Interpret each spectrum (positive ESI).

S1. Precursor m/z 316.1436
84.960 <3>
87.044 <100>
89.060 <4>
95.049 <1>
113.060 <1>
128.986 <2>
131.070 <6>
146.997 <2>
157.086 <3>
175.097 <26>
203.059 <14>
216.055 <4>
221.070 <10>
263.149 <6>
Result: Low-mass fragments fit 131.070 C6H11O3+, 87.044 C4H7O2+. Eluted at 164 s.

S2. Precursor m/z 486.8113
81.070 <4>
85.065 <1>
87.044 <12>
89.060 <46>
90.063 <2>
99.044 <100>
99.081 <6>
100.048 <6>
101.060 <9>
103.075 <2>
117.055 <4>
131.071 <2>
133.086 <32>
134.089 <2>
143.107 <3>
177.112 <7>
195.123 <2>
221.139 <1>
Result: Low-mass fragments fit 133.086 C6H13O3+, 101.060 C5H9O2+, 99.044 C5H7O2+, 89.060 C4H9O2+, 87.044 C4H7O2+. Eluted at 440 s.

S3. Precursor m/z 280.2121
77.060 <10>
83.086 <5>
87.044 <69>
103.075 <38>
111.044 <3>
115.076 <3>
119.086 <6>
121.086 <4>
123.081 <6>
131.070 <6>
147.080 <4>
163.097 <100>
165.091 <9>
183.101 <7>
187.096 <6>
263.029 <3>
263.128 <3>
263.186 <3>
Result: Ion formula probably C13H30NO5+. (p = 0.85). Eluted at 380 s.

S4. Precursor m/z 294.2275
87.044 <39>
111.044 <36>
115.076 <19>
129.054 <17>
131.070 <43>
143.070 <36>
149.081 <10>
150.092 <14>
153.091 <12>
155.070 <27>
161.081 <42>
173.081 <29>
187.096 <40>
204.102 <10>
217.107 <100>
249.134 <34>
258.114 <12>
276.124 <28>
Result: Ion formula probably C14H32NO5+. This spectrum alone may not be enough to confirm it. (p = 0.54). Eluted at 304 s.

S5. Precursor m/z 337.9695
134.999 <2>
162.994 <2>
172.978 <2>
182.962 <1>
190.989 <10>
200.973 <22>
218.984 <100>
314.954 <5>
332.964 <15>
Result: Reads as inorganic or metal-containing ion. (p = 0.80). Eluted at 34 s.

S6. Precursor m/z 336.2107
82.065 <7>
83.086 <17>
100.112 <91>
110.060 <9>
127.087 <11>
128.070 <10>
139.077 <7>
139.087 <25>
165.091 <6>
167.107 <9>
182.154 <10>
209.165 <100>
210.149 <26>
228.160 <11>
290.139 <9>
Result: Low-mass fragments fit 139.087 C7H11N2O+, 127.087 C6H11N2O+, 110.060 C6H8NO+, 100.112 C6H14N+, 83.086 C6H11+. Candidate ion formulas, none certain: C18H30N3OS+ (score 0.48, explains 64%). Eluted at 281 s.

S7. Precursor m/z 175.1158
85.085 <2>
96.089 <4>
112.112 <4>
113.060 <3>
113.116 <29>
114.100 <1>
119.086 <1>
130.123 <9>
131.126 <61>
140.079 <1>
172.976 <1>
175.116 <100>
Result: Mass differences fit CO2 to 131.126. The ion is C8H16NO3+. What was isolated is the M+1 isotope of that ion. Eluted at 281 s.

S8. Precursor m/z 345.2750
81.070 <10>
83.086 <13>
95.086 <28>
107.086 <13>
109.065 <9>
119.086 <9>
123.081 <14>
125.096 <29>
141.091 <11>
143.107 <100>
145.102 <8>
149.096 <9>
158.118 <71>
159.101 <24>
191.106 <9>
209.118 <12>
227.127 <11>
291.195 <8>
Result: Low-mass fragments fit 158.118 C8H16NO2+, 143.107 C8H15O2+, 125.096 C8H13O+, 123.081 C8H11O+, 95.086 C7H11+. Candidate ion formulas, none certain: C18H37N2O4+ (score 0.40, explains 78%). Eluted at 395 s.

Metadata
Source given for the study: environmental samples
MS platform: Q Exactive
Study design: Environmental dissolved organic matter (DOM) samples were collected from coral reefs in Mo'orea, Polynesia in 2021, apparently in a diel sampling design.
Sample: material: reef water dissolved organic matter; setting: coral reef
Study: Moorea2021 Diel PearlJam Recharge
